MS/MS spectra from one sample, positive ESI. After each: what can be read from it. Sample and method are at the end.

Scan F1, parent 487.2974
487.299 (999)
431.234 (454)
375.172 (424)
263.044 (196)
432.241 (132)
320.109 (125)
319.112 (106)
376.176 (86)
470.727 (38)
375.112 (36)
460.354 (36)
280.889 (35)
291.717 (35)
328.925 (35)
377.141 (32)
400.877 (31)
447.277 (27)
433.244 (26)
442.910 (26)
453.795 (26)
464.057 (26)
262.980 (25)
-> Tentative composition C29H44O4P+. A better scan would help confirm this. RT = 9.0 min.
Possible structures for C29H43O4P [M+H]+ (probability): 0.25 CC(C)(C)c1cc2c(c(C(C)(C)C)c1)OP(=O)(O)Oc1c(cc(C(C)(C)C)cc1C(C)(C)C)C2; 0.75 something else
Peak formulas, by exact mass: 263.044 C13H12O4P+; 375.172 C21H28O4P+; 431.234 C25H36O4P+ (C4H8 lost); 487.299 precursor

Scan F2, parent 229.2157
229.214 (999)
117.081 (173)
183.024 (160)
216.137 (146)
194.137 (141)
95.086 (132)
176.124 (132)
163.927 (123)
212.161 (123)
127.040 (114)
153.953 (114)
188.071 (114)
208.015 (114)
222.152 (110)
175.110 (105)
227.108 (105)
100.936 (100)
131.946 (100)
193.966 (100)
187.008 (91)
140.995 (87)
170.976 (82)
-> Tentative composition C14H29O2+. A better scan would help confirm this. Some main peaks are unassigned, so the spectrum may be mixed. RT = 9.0 min

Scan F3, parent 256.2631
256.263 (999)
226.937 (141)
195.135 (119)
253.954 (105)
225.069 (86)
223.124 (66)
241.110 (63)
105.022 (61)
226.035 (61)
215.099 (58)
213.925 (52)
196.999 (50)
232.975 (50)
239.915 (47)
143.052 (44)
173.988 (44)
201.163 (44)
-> Tentative composition C16H34NO+. A better scan would help confirm this. RT = 9.1 min

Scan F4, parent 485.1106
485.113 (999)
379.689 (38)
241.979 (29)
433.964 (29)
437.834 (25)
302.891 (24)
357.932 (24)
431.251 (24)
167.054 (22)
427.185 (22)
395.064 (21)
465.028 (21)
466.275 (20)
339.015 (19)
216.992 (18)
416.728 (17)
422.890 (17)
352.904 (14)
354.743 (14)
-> Ion formula C23H21F3N2NaO3S+; adduct and structure open. This ion alone may not settle the call. RT = 9.2 min

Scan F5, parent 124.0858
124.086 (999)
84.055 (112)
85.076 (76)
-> Tentative composition C6H10N3+. RT = 9.8 min.
Peak formulas, by exact mass: 84.055 C3H6N3+ (C3H4 lost); 85.076 C4H9N2+ (C2HN lost); 124.086 precursor

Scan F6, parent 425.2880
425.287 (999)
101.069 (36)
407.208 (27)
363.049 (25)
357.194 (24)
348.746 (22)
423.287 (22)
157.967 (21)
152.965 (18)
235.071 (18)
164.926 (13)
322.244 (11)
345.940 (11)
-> Ion formula C22H42NaO6+; adduct and structure open. This ion alone may not settle the call. RT = 9.8 min

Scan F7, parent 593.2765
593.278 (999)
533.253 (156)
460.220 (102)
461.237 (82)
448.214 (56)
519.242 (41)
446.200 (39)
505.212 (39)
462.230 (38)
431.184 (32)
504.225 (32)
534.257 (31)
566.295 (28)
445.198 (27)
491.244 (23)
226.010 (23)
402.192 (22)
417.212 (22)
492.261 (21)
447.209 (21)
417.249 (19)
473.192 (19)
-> Tentative composition C35H37N4O5+. RT = 10.0 min.
Peak formulas, by exact mass: 447.209 C30H27N2O2+; 460.220 C27H30N3O4+; 461.237 C28H33N2O4+; 491.244 C31H31N4O2+; 492.261 C32H34N3O2+; 504.225 C32H30N3O3+ (C3H7NO2 lost); 505.212 C32H29N2O4+ (C3H8N2O lost); 519.242 C32H31N4O3+ (C3H6O2 lost); 533.253 C33H33N4O3+ (C2H4O2 lost); 593.278 precursor

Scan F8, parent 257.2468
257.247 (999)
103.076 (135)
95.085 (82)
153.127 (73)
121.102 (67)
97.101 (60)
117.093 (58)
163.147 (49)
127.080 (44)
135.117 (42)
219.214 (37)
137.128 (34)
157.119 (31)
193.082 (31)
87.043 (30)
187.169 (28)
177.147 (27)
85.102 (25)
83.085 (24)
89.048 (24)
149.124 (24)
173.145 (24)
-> Ion C16H33O2+, likely [M+H]+ of C16H32O2; structure open. RT = 10.1 min

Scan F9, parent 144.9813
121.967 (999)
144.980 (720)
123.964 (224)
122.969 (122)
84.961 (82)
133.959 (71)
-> Tentative composition C2H7ClO3P+. A better scan would help confirm this. Some main peaks are unassigned, so the spectrum may be mixed. RT = 10.3 min

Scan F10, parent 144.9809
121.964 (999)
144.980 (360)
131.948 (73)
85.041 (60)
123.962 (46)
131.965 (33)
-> Tentative composition C2H7ClO3P+. A better scan would help confirm this. Some main peaks are unassigned, so the spectrum may be mixed. RT = 10.8 min

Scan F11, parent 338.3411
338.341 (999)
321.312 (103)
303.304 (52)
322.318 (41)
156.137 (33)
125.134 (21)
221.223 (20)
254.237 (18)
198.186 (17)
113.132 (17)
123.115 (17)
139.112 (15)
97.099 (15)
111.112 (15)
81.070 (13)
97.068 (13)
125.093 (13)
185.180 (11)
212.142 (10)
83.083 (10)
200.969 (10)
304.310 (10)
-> A weak lead: FA 22:1 amide, C22H43NO, [M+H]+. RT = 11.4 min.
Peak formulas, by exact mass: 81.070 C6H9+; 97.099 C7H13+; 113.132 C8H17+; 123.115 C9H15+; 139.112 C9H15O+; 156.137 C9H18NO+; 198.186 C12H24NO+; 303.304 C22H39+ (H2O + NH3 lost); 321.312 C22H41O+ (NH3 lost); 338.341 precursor

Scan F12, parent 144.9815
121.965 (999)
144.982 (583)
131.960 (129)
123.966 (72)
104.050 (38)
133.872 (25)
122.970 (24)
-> Reads as inorganic or metal-containing ion. RT = 11.5 min

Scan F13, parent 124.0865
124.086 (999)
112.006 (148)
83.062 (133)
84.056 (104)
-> Ion formula C6H10N3+; adduct and structure open. RT = 11.7 min

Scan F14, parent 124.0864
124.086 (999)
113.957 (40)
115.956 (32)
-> Ion formula C6H10N3+; adduct and structure open. A better scan would help confirm this. RT = 12.2 min

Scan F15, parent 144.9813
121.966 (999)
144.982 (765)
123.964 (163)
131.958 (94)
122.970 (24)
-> Reads as inorganic or metal-containing ion. RT = 12.5 min

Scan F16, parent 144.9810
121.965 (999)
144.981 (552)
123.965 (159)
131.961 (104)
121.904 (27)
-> Reads as inorganic or metal-containing ion. RT = 13.0 min

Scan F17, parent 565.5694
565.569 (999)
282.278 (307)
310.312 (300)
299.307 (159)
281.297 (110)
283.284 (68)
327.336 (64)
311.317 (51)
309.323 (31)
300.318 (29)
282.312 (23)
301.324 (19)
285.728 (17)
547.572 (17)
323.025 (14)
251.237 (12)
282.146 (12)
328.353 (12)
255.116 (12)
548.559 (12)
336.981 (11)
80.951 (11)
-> [M+H]+ of C36H72N2O2; a weak lead is N-[2-(hexadecanoylamino)ethyl]octadecanamide, CCCCCCCCCCCCCCCCCC(=O)NCCNC(=O)CCCCCCCCCCCCCCC or something close to it. A better scan would help confirm this. RT = 13.1 min.
Possible structures for C36H72N2O2 [M+H]+ (probability): 0.69 N-[2-(hexadecanoylamino)ethyl]octadecanamide, CCCCCCCCCCCCCCCCCC(=O)NCCNC(=O)CCCCCCCCCCCCCCC; 0.31 something else
Peak formulas, by exact mass: 282.278 C18H36NO+; 282.312 C19H40N+; 299.307 C18H39N2O+; 309.323 C20H41N2+; 310.312 C20H40NO+; 327.336 C20H43N2O+; 565.569 precursor

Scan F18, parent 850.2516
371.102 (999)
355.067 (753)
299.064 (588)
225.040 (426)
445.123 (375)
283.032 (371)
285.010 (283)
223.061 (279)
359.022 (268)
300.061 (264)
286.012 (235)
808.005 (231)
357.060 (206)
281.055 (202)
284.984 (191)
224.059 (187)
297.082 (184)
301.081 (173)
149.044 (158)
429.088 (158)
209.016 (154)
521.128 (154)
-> Reads as siloxane background ion. A better scan would help confirm this. RT = 13.4 min

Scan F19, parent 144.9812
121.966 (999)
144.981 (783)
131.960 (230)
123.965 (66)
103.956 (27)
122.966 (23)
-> Reads as inorganic or metal-containing ion. RT = 13.5 min

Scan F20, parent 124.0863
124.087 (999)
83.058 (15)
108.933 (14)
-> Ion formula C6H10N3+; adduct and structure open. A better scan would help confirm this. RT = 13.8 min

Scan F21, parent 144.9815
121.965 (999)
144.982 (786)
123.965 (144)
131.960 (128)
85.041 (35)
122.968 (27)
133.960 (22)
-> Reads as inorganic or metal-containing ion. RT = 13.9 min

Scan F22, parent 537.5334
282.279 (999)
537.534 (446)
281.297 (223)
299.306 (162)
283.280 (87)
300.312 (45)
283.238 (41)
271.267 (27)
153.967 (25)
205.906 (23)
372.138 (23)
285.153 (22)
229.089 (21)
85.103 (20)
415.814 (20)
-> [M+H]+ of C34H68N2O2; a weak lead is N-[2-(hexadecanoylamino)ethyl]hexadecanamide, CCCCCCCCCCCCCCCC(=O)NCCNC(=O)CCCCCCCCCCCCCCC or something close to it. Class: Fatty Acyls. RT = 14.3 min.
Possible structures for C34H68N2O2 [M+H]+ (probability): 0.66 N-[2-(hexadecanoylamino)ethyl]hexadecanamide, CCCCCCCCCCCCCCCC(=O)NCCNC(=O)CCCCCCCCCCCCCCC; 0.34 something else
Peak formulas, by exact mass: 281.297 C18H37N2+; 282.279 C18H36NO+; 283.238 C16H31N2O2+; 299.306 C18H39N2O+; 537.534 precursor

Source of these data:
Source: Citrus sinensis
Instrument: maXis 4G
Extract: ethanol (100%)
Material: leaf
Data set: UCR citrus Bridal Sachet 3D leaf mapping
Keywords: citrus, orange, HLB, greening, leaf
